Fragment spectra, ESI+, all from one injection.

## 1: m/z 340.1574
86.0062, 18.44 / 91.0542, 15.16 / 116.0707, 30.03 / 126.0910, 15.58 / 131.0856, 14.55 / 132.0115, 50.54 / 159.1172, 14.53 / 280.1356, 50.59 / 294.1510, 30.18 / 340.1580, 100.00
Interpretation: Tentative composition C17H26NO4S+. Class: Carboxylic acids and derivatives. Estimated probability 0.87. tR 3.6 min.
Peak assignments: 340.1580 = C17H26NO4S+ (precursor); 280.1356 = C15H22NO2S+ (C2H4O2 lost); 159.1172 = C12H15+; 132.0115 = C4H6NO2S+; 131.0856 = C10H11+; 126.0910 = C7H12NO+; 116.0707 = C5H10NO2+; 91.0542 = C7H7+; 86.0062 = C3H4NS+

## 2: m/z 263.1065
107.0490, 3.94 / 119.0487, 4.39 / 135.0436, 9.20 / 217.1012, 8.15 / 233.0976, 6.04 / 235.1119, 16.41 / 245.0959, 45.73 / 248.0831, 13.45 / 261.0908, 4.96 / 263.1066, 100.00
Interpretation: Likely formula C18H14O2 ([M+H]+, ion C18H15O2+). Estimated probability 0.71. tR 3.8 min.
Peak assignments: 263.1066 = C18H15O2+ (precursor); 248.0831 = C17H12O2+•; 245.0959 = C18H13O+ (H2O lost); 235.1119 = C17H15O+ (CO lost); 217.1012 = C17H13+ (CH2O2 lost); 135.0436 = C8H7O2+; 119.0487 = C8H7O+; 107.0490 = C7H7O+

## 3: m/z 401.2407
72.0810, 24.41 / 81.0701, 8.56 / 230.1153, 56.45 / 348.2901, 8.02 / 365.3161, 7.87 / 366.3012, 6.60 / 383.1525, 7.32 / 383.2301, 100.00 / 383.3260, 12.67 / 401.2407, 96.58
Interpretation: Neutral losses: H2O to 383.2301. By mass alone: 81.0701 C6H9+, 72.0810 C4H10N+. Tentative formulas, best first: C21H34N2NaO4+, score 0.25. tR 3.7 min.

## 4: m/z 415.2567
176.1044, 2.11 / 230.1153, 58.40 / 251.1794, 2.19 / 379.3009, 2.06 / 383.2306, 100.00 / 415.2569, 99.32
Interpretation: Neutral losses: CH4O to 383.2306. Tentative formulas, best first: C22H36N2NaO4+, score 0.15. tR 4.1 min.

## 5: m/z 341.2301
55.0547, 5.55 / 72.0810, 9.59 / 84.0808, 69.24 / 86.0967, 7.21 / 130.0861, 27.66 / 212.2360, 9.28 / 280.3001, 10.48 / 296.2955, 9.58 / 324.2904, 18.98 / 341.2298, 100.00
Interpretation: By mass alone: 130.0861 C6H12NO2+, 86.0967 C5H12N+, 84.0808 C5H10N+, 72.0810 C4H10N+, 55.0547 C4H7+. Commonly read as 84.0808 (lysine or pipecolate immonium), though other structures fit. tR 4.1 min.

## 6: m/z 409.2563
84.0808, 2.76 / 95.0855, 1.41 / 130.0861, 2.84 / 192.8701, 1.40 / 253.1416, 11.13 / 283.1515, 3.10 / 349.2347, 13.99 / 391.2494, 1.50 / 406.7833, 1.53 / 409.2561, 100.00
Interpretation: Neutral losses: C2H4O2 to 349.2347. By mass alone: 130.0861 C6H12NO2+, 95.0855 C7H11+, 84.0808 C5H10N+. Commonly read as 84.0808 (lysine or pipecolate immonium), though other structures fit. tR 4.1 min.

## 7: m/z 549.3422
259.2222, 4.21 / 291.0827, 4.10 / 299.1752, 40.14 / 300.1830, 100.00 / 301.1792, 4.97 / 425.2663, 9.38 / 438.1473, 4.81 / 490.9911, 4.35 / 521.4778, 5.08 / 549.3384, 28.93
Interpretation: Likely formula C32H44N4O4 ([M+H]+, ion C32H45N4O4+). This scan alone may not settle the call. Estimated probability 0.71. tR 3.8 min.
Peak assignments: 549.3384 = C32H45N4O4+ (precursor); 300.1830 = C18H24N2O2+•; 299.1752 = C18H23N2O2+

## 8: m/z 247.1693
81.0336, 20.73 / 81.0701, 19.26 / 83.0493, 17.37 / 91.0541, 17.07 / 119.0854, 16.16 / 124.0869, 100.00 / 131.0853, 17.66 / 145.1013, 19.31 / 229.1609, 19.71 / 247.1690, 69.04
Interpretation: Composition C16H23O2+; not identified further. Estimated probability 0.99. tR 3.9 min.
Peak assignments: 247.1690 = C16H23O2+ (precursor); 145.1013 = C11H13+; 131.0853 = C10H11+; 119.0854 = C9H11+; 91.0541 = C7H7+; 83.0493 = C5H7O+; 81.0701 = C6H9+; 81.0336 = C5H5O+

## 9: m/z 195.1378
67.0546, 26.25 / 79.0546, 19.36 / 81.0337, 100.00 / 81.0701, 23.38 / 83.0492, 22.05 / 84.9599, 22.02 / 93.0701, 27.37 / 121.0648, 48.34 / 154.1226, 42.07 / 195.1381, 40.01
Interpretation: Likely formula C12H18O2 ([M+H]+, ion C12H19O2+). Estimated probability 0.75. tR 3.6 min.
Peak assignments: 195.1381 = C12H19O2+ (precursor); 121.0648 = C8H9O+ (C4H10O lost); 93.0701 = C7H9+; 83.0492 = C5H7O+; 81.0701 = C6H9+; 81.0337 = C5H5O+; 79.0546 = C6H7+; 67.0546 = C5H7+

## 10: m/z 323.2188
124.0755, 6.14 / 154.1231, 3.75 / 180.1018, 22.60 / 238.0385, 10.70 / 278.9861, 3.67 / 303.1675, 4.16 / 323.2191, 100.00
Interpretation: Not annotated. tR 3.6 min.

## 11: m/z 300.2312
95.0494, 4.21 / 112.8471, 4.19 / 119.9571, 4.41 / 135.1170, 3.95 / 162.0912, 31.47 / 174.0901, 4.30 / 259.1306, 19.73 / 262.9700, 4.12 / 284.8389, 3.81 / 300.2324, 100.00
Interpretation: By mass alone: 135.1170 C10H15+, 95.0494 C6H7O+. tR 4.2 min.

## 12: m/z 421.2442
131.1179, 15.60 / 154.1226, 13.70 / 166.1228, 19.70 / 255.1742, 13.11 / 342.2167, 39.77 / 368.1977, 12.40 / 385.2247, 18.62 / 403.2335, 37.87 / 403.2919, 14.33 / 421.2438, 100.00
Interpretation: Tentative composition C21H33N4O5+. Estimated probability 0.75. tR 4.0 min.
Peak assignments: 421.2438 = C21H33N4O5+ (precursor); 403.2335 = C21H31N4O4+ (H2O lost); 385.2247 = C21H29N4O3+ (2 H2O lost); 368.1977 = C21H26N3O3+ (2 H2O + NH3 lost); 342.2167 = C20H28N3O2+ (CH5NO3 lost); 255.1742 = C18H23O+; 166.1228 = C10H16NO+; 154.1226 = C9H16NO+; 131.1179 = C6H15N2O+

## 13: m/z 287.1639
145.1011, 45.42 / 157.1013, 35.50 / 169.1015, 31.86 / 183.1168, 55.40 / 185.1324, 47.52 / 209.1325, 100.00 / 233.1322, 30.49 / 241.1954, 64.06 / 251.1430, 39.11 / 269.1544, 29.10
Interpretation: Likely formula C18H22O3 ([M+H]+, ion C18H23O3+). Estimated probability 0.75. tR 3.6 min.
Structure candidates for C18H22O3 [M+H]+, most likely first: 6-[2-(2-cyclopentylphenyl)ethenyl]-4-hydroxyoxan-2-one, O=C1CC(O)CC(C=Cc2ccccc2C2CCCC2)O1, p=0.10; O=C1CC(O)CC2(CCC3c4ccccc4CCC3C2)O1, p=0.03; other, p=0.87
Peak assignments: 269.1544 = C18H21O2+ (H2O lost); 251.1430 = C18H19O+ (2 H2O lost); 233.1322 = C18H17+ (3 H2O lost); 209.1325 = C16H17+ (C2H6O3 lost); 185.1324 = C14H17+; 183.1168 = C14H15+; 169.1015 = C13H13+; 157.1013 = C12H13+; 145.1011 = C11H13+

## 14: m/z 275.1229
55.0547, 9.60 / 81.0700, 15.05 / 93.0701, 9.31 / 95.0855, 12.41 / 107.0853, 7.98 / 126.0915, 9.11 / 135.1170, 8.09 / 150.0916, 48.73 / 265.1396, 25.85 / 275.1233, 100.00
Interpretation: By mass alone: 150.0916 C9H12NO+, 135.1170 C10H15+, 126.0915 C7H12NO+, 107.0853 C8H11+, 95.0855 C7H11+, 93.0701 C7H9+, 81.0700 C6H9+, 55.0547 C4H7+. tR 3.9 min.

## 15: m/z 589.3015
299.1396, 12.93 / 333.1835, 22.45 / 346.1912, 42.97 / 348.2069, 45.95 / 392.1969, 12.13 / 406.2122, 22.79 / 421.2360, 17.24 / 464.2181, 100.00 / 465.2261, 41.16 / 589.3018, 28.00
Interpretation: Likely formula C33H40N4O6 ([M+H]+, ion C33H41N4O6+). Class: Tetrapyrroles and derivatives. Estimated probability 0.84. tR 3.8 min.
Structure candidates for C33H40N4O6 [M+H]+, most likely first: CC=C1C(=CC2=NC(=Cc3[nH]c(CC4NC(=O)C(CC)=C4C)c(C)c3CCC(=O)O)C(CCC(=O)O)=C2C)NC(=O)C1C (in silico), p=0.10; other, p=0.90
Peak assignments: 589.3018 = C33H41N4O6+ (precursor); 464.2181 = C26H30N3O5+; 406.2122 = C24H28N3O3+; 392.1969 = C23H26N3O3+; 348.2069 = C22H26N3O+; 346.1912 = C22H24N3O+; 333.1835 = C21H23N3O+•; 299.1396 = C17H19N2O3+

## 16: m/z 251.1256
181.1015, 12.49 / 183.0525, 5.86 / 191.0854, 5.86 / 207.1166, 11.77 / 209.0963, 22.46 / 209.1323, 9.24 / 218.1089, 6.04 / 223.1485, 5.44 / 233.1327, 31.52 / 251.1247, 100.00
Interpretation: Not annotated. tR 3.7 min.

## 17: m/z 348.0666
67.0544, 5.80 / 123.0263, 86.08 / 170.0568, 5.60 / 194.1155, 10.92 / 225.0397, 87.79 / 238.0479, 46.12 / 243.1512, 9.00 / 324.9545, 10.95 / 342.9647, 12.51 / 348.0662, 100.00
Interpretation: By mass alone: 67.0544 C5H7+. Tentative formulas, best first: C14H19ClNO5S+, score 0.12. tR 3.7 min.

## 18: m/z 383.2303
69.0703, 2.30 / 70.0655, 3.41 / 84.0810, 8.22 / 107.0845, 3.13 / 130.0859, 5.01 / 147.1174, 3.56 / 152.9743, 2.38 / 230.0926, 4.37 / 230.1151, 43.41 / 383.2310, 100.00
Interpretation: Tentative composition C21H32N2NaO3+. Estimated probability 0.70. tR 4.1 min.
Peak assignments: 383.2310 = C21H32N2NaO3+ (precursor); 230.1151 = C12H17NNaO2+; 147.1174 = C11H15+; 130.0859 = C6H12NO2+; 84.0810 = C5H10N+; 70.0655 = C4H8N+; 69.0703 = C5H9+

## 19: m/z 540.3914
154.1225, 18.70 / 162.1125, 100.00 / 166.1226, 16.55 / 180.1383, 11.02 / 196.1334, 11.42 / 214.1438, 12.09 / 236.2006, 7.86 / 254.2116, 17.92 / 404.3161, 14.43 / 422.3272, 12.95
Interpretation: By mass alone: 166.1226 C10H16NO+, 162.1125 C7H16NO3+, 154.1225 C9H16NO+. tR 4.0 min.

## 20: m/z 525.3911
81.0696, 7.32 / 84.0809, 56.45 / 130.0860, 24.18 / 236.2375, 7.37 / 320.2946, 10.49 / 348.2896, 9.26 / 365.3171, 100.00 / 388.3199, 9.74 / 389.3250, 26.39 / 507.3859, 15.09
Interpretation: By mass alone: 130.0860 C6H12NO2+, 84.0809 C5H10N+, 81.0696 C6H9+. Commonly read as 84.0809 (lysine or pipecolate immonium), though other structures fit. Tentative formulas, best first: C29H53N2O6+, score 0.13. tR 4.2 min.

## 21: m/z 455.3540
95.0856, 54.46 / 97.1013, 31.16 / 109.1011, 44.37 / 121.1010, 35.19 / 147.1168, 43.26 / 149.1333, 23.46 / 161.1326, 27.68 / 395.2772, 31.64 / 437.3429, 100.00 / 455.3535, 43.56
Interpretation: Neutral losses: H2O to 437.3429. By mass alone: 161.1326 C12H17+, 147.1168 C11H15+, 121.1010 C9H13+, 109.1011 C8H13+, 97.1013 C7H13+, 95.0856 C7H11+. tR 4.1 min.

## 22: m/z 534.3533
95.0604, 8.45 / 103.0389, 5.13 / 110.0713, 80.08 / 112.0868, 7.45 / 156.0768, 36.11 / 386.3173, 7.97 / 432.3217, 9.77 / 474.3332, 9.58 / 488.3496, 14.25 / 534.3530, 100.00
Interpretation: Neutral losses: C2H4O2 to 474.3332. Tentative formulas, best first: C29H48N3O6+, score 0.80. If right, neutral C29H47N3O6, [M+H]+. Assuming C29H48N3O6+: fragments: 488.3496 C28H46N3O4+, 474.3332 C27H44N3O4+, 432.3217 C25H42N3O3+, 386.3173 C24H40N3O+, 156.0768 C6H10N3O2+, 112.0868 C5H10N3+, 110.0713 C5H8N3+, 103.0389 C4H7O3+, 95.0604 C5H7N2+. tR 4.3 min.

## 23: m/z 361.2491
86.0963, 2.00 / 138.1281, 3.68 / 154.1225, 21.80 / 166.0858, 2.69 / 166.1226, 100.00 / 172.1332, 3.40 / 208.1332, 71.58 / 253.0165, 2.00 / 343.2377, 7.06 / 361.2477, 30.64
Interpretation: Tentative composition C21H33N2O3+. Estimated probability 0.60. tR 3.7 min.
Peak assignments: 361.2477 = C21H33N2O3+ (precursor); 343.2377 = C21H31N2O2+ (H2O lost); 208.1332 = C12H18NO2+; 166.1226 = C10H16NO+; 154.1225 = C9H16NO+

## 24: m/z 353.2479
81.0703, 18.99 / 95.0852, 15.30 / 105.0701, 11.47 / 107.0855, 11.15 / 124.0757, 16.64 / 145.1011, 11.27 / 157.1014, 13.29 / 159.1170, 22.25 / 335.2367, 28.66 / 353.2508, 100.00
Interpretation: Neutral losses: H2O to 335.2367. By mass alone: 159.1170 C12H15+, 157.1014 C12H13+, 145.1011 C11H13+, 124.0757 C7H10NO+, 107.0855 C8H11+, 105.0701 C8H9+, 95.0852 C7H11+, 81.0703 C6H9+. tR 3.7 min.

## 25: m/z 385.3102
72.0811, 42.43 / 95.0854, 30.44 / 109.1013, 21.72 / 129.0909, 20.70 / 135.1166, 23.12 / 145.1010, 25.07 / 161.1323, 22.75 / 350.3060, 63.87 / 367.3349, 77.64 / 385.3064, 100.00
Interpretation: By mass alone: 161.1323 C12H17+, 145.1010 C11H13+, 135.1166 C10H15+, 129.0909 C7H13O2+, 109.1013 C8H13+, 95.0854 C7H11+, 72.0811 C4H10N+. tR 4.2 min.

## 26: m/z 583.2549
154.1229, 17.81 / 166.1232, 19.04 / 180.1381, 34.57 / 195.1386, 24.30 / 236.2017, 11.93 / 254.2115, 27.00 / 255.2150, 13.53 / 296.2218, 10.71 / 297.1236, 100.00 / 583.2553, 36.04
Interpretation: Tentative composition C33H35N4O6+. Estimated probability 0.84. tR 4.3 min.
Peak assignments: 583.2553 = C33H35N4O6+ (precursor); 297.1236 = C17H17N2O3+; 236.2017 = C15H26NO+; 195.1386 = C12H19O2+; 180.1381 = C11H18NO+; 166.1232 = C10H16NO+; 154.1229 = C9H16NO+

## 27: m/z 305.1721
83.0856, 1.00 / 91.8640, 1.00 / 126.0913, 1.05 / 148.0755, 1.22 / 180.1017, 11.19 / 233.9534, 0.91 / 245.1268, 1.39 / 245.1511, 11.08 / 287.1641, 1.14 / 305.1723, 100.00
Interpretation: Neutral losses: C2H4O2 to 245.1511. By mass alone: 126.0913 C7H12NO+, 83.0856 C6H11+. tR 3.9 min.

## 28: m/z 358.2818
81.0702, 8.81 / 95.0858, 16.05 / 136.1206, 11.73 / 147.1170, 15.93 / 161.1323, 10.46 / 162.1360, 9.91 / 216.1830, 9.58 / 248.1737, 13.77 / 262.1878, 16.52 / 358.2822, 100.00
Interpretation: Tentative composition C24H37O2+. The selected precursor is its M+1 isotope peak. tR 4.2 min.

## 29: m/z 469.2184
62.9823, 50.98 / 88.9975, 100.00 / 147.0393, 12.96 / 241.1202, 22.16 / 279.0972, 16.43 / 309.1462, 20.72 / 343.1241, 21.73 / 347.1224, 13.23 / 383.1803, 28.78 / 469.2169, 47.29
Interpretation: Unassigned. tR 3.6 min.

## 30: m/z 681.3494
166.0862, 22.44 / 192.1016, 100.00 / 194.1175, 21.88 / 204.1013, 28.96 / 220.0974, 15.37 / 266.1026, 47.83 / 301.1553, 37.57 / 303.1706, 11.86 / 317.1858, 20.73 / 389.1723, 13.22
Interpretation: No annotation. tR 3.7 min.

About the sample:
Source: Homo sapiens
MS platform: Q Exactive
This injection: treatment: Rox diet; clinical group: rheumatoid arthritis; time: 14 days after diet start; material: feces
Data set: Pilot Data - Human Rheumatoid arthritis
